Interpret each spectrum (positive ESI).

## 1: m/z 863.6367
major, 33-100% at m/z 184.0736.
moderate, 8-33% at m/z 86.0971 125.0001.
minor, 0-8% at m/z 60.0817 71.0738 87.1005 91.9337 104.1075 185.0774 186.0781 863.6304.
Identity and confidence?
A weak lead: PC 42:6, C50H88NO8P, [M+H]+. The selected precursor is its M+1 isotope peak. Estimated probability 0.69. Retention time: 13.3 min.

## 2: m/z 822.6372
major, 33-100% at m/z 184.0736 [C5H15NO4P+].
moderate, 8-33% at m/z 86.0971 [C5H12N+] 125.0001 [C2H6O4P+].
minor, 0-8% at m/z 60.0816 71.0736 91.9336 104.1074 146.9819 185.0770 186.0781 822.6362 [C48H89NO7P+ (precursor)].
Which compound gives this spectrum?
Likely the lipid PC O-40:5 (C48H88NO7P, [M+H]+). Estimated probability 0.89. Retention time: 13.3 min.

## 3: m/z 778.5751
major, 33-100% at m/z 57.0708 [C4H9+] 71.0863 [C5H11+] 85.1018 [C6H13+] 116.1438 [C7H18N+] 184.0736 [C5H15NO4P+] 637.5566.
moderate, 8-33% at m/z 57.0344 [C3H5O+] 67.0550 [C5H7+] 79.0551 [C6H7+] 81.0707 [C6H9+] 86.0971 [C5H12N+] 91.0549 [C7H7+] 91.9321 93.0704 [C7H9+] 95.0863 [C7H11+] 105.0705 [C8H9+] 185.0769 186.0778 387.2881 [C25H39O3+] 638.5571.
minor, 0-8% at m/z 69.0706 [C5H9+] 74.0973 [C4H12N+] 107.0861 [C8H11+] 121.1013 [C9H13+] 124.9999 [C2H6O4P+] 361.2737 [C23H37O3+] 386.2769 392.2934.
What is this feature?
Best ion formula, uncertain: C45H81NO7P+. Class: Glycerophospholipids. This scan alone may not settle the call. Estimated probability 0.90. Retention time: 13.3 min.

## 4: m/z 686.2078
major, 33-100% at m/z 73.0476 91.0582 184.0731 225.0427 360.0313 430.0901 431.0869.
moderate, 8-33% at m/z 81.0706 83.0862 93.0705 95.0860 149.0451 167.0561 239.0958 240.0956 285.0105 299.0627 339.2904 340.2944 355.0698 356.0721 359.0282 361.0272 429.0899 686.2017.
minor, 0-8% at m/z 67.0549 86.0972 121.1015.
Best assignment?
Likely siloxane background ion. This scan alone may not settle the call. Estimated probability 0.73. Retention time: 13.2 min.

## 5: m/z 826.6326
major, 33-100% at m/z 184.0736 [C5H15NO4P+].
moderate, 8-33% at m/z 86.0971 [C5H12N+] 125.0001 [C2H6O4P+].
minor, 0-8% at m/z 59.0612 60.0816 71.0736 104.1077 162.9559 185.0773 198.0885 767.4964 768.5898.
Annotation?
Best ion formula, uncertain: C47H89NO8P+. Class: Glycerophospholipids. Estimated probability 0.87. Retention time: 13.5 min.

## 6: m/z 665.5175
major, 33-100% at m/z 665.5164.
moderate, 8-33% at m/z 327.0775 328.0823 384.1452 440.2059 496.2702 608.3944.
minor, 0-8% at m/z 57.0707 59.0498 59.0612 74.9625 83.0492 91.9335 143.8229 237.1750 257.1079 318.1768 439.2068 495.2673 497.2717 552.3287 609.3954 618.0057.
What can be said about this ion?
Best ion formula, uncertain: C41H70NaO5+. This ion alone may not settle the call. Retention time: 13.4 min.

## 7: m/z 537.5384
major, 33-100% at m/z 282.2792 [C18H36NO+].
moderate, 8-33% at m/z 281.2953 [C18H37N2+] 283.2827 299.3058 [C18H39N2O+] 537.5360 [C34H69N2O2+ (precursor)].
minor, 0-8% at m/z 57.0708 88.1128 167.0552 299.0623 300.0628 301.0615.
Identity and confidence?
[M+H]+ of C34H68N2O2; probably N-[2-(hexadecanoylamino)ethyl]hexadecanamide, CCCCCCCCCCCCCCCC(=O)NCCNC(=O)CCCCCCCCCCCCCCC or a near isomer. Class: Fatty Acyls. Estimated probability 0.73. Retention time: 13.2 min.
Chance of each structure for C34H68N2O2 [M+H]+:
- 0.73 N-[2-(hexadecanoylamino)ethyl]hexadecanamide, CCCCCCCCCCCCCCCC(=O)NCCNC(=O)CCCCCCCCCCCCCCC
- 0.04 2-hexyl-N-[2-(2-hexyldecanoylamino)ethyl]decanamide, CCCCCCCCC(CCCCCC)C(=O)NCCNC(=O)C(CCCCCC)CCCCCCCC
- 0.23 something else

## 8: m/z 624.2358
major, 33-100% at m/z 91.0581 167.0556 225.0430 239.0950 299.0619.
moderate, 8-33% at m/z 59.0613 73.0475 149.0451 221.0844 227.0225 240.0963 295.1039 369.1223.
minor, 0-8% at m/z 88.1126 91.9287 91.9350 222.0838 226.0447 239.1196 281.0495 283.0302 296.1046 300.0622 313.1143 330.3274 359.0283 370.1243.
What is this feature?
Likely siloxane background ion. Estimated probability 0.95. Retention time: 13.5 min.

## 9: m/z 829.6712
major, 33-100% at m/z 184.0736 [C5H15NO4P+].
moderate, 8-33% at m/z 86.0971 [C5H12N+] 125.0002.
minor, 0-8% at m/z 59.0613 60.0817 [C3H10N+] 71.0737 87.1005 91.9290 104.1073 146.9820 185.0776 770.6021.
What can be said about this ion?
Best ion formula, uncertain: C47H94N2O7P+. Estimated probability 0.64. Retention time: 13.3 min.

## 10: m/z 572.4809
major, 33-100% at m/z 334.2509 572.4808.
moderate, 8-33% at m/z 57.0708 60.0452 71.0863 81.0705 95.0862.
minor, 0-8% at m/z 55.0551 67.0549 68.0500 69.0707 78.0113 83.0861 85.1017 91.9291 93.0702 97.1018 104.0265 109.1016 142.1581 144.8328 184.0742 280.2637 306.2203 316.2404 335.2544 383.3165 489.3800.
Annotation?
Low-mass fragments fit 109.1016 C8H13+, 95.0862 C7H11+, 85.1017 C6H13+, 81.0705 C6H9+, 71.0863 C5H11+, 69.0707 C5H9+, 67.0549 C5H7+, 60.0452 C2H6NO+, 57.0708 C4H9+. Formula candidates: C33H67NO4P+, score 0.15. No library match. Retention time: 13.4 min.

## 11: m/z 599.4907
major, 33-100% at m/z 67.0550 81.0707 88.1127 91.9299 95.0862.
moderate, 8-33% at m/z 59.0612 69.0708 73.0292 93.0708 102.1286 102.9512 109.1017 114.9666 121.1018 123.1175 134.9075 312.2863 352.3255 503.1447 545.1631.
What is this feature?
Low-mass fragments fit 123.1175 C9H15+, 121.1018 C9H13+, 109.1017 C8H13+, 102.1286 C6H16N+, 95.0862 C7H11+, 93.0708 C7H9+, 88.1127 C5H14N+, 81.0707 C6H9+, 73.0292 C3H5O2+, 69.0708 C5H9+, 67.0550 C5H7+, 59.0612 C2H7N2+. No formula scored well. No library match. Retention time: 13.2 min.

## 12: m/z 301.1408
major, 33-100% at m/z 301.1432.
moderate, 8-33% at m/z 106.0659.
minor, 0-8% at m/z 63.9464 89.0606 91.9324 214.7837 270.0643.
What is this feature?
Low-mass fragments fit 106.0659 C7H8N+, 89.0606 C4H9O2+. Often a marker: 89.0606 (polyethylene glycol unit); isomers are possible. No formula scored well. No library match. Retention time: 13.3 min.

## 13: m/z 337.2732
major, 33-100% at m/z 67.0551 [C5H7+] 81.0707 [C6H9+] 95.0862 [C7H11+] 337.2741 [C21H37O3+ (precursor)].
moderate, 8-33% at m/z 55.0552 [C4H7+] 59.0613 69.0707 [C5H9+] 79.0551 [C6H7+] 83.0863 [C6H11+] 91.9326 93.0706 [C7H9+] 97.1017 [C7H13+] 103.0760 [C5H11O2+] 107.0861 [C8H11+] 109.1017 [C8H13+] 121.1016 [C9H13+] 123.1174 [C9H15+].
minor, 0-8% at m/z 57.0344 [C3H5O+] 57.0707 [C4H9+] 59.0500 [C3H7O+] 91.0550 [C7H7+] 111.1181 [C8H15+] 119.0860 [C9H11+] 133.1021 [C10H13+] 135.1175 [C10H15+] 147.1167 [C11H15+] 195.8860 263.2375 [C18H31O+ (loss of C3H6O2)].
What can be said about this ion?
A weak lead: MG 18:2, C21H38O4, [M+H-H2O]+. Estimated probability 0.65. Retention time: 13.5 min.

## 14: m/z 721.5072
major, 33-100% at m/z 59.0612 [C2H7N2+] 184.0735 [C5H15NO4P+].
moderate, 8-33% at m/z 86.0971 [C5H12N+].
minor, 0-8% at m/z 60.0820 124.9999 185.0771 186.0799.
Best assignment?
Best ion formula, uncertain: C44H70N2O4P+. This ion alone may not settle the call. Estimated probability 0.80. Retention time: 13.3 min.

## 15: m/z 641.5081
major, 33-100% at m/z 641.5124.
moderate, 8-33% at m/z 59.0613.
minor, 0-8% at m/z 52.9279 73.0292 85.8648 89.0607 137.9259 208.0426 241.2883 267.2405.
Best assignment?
Best ion formula, uncertain: C39H70NaO5+. This scan alone may not settle the call. Retention time: 13.5 min.

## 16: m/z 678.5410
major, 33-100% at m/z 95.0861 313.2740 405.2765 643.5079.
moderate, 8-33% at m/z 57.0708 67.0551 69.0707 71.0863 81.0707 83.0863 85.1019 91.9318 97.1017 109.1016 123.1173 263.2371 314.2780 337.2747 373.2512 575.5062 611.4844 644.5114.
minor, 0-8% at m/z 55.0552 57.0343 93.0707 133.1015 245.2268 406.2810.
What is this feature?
Losses from the precursor: H2O + NH3 to 643.5079. Low-mass fragments fit 123.1173 C9H15+, 109.1016 C8H13+, 97.1017 C7H13+, 95.0861 C7H11+, 93.0707 C7H9+, 85.1019 C6H13+, 83.0863 C6H11+, 81.0707 C6H9+, 71.0863 C5H11+, 69.0707 C5H9+, 67.0551 C5H7+, 57.0708 C4H9+, 57.0343 C3H5O+, 55.0552 C4H7+. No formula scored well. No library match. Retention time: 13.2 min.

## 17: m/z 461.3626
major, 33-100% at m/z 57.0708 [C4H9+] 71.0863 [C5H11+] 85.1019 [C6H13+] 149.0237 [C8H5O3+].
moderate, 8-33% at m/z 59.0613 91.9316 102.1283.
minor, 0-8% at m/z 58.0739 73.0475 88.1127 99.1176 [C7H15+] 110.9941 141.1638 150.0264 167.0349 [C8H7O4+] 359.0303 389.7740 429.0900 453.4355 456.3404.
Best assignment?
[M+H]+ of C29H48O4; a weak lead is CC(C)CCCCCCCCOC(=O)c1ccccc1C(=O)OCCCCCCCC(C)C or something close to it. Class: Benzene and substituted derivatives. Estimated probability 0.51. Retention time: 13.2 min.
Chance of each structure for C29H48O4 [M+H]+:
- 0.11 CC(C)CCCCCCCCOC(=O)c1ccccc1C(=O)OCCCCCCCC(C)C
- 0.08 1-O-decyl 2-O-undecyl benzene-1,2-dicarboxylate, CCCCCCCCCCCOC(=O)c1ccccc1C(=O)OCCCCCCCCCC
- 0.05 CC(C)CCCCCCCCCCOC(=O)c1ccccc1C(=O)OCCCCCC(C)C
- 0.04 1-O-decyl 2-O-(9-methyldecyl) benzene-1,2-dicarboxylate, CCCCCCCCCCOC(=O)c1ccccc1C(=O)OCCCCCCCCC(C)C
- 0.03 2-O-(8-methylnonyl) 1-O-undecyl benzene-1,2-dicarboxylate, CCCCCCCCCCCOC(=O)c1ccccc1C(=O)OCCCCCCCC(C)C
- 0.69 something else

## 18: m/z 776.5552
major, 33-100% at m/z 184.0735 [C5H15NO4P+] 385.2739.
moderate, 8-33% at m/z 67.0550 [C5H7+] 79.0550 [C6H7+] 81.0706 [C6H9+] 86.0971 [C5H12N+] 91.0549 [C7H7+] 93.0705 [C7H9+] 95.0861 [C7H11+] 105.0704 [C8H9+] 107.0861 [C8H11+] 119.0858 [C9H11+] 125.0000 [C2H6O4P+] 131.0857 [C10H11+] 185.0773 294.3156 [C20H40N+] 386.2778 392.2922 [C20H43NO4P+].
minor, 0-8% at m/z 55.0551 [C4H7+] 69.0707 [C5H9+] 97.0654 [C6H9O+] 117.0702 [C9H9+] 121.1016 [C9H13+] 133.1015 [C10H13+] 145.1012 [C11H13+] 307.2988 [C21H39O+] 522.3528 635.5400.
Which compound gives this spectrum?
Best ion formula, uncertain: C45H79NO7P+. Class: Glycerophospholipids. Estimated probability 0.85. Retention time: 13.2 min.

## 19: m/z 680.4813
major, 33-100% at m/z 327.0779 [C18H16O4P+] 383.1409 [C22H24O4P+] 439.2036 [C26H32O4P+] 495.2667 [C30H40O4P+] 551.3292 [C34H48O4P+] 607.3911 [C38H56O4P+ (loss of C4H11N)] 663.4544 [C42H64O4P+ (loss of NH3)].
moderate, 8-33% at m/z 57.0708 [C4H9+ (piece *C(C)(C)C)] 440.2059 496.2685 552.3357 664.4570.
minor, 0-8% at m/z 55.0303 69.0707 81.0707 91.9327 95.0861 251.0470 [C12H12O4P+] 307.1120 313.2751 314.2781 328.0809 383.1021 384.1439 439.1572 608.3961 644.5115 645.5084.
What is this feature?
[M+NH4]+ of C42H63O4P, probably Tris(2,4-di-tert-butylphenyl)phosphate, CC(C)(C)c1ccc(OP(=O)(Oc2ccc(C(C)(C)C)cc2C(C)(C)C)Oc2ccc(C(C)(C)C)cc2C(C)(C)C)c(C(C)(C)C)c1. Class: Organic phosphoric acids and derivatives. Estimated probability 0.85. Retention time: 13.2 min.
Chance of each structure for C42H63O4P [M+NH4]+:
- 0.85 Tris(2,4-di-tert-butylphenyl)phosphate, CC(C)(C)c1ccc(OP(=O)(Oc2ccc(C(C)(C)C)cc2C(C)(C)C)Oc2ccc(C(C)(C)C)cc2C(C)(C)C)c(C(C)(C)C)c1
- 0.15 something else

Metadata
Sample origin: Homo sapiens
MS platform: Q-Exactive
Preparation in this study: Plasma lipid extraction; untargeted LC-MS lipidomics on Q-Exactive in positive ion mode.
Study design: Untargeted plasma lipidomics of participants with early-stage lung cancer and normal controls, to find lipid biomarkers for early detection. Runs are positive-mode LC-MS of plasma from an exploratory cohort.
Method: positive mode LC-MS, Q-Exactive
Clinical group: early-stage lung cancer
Material: plasma
Data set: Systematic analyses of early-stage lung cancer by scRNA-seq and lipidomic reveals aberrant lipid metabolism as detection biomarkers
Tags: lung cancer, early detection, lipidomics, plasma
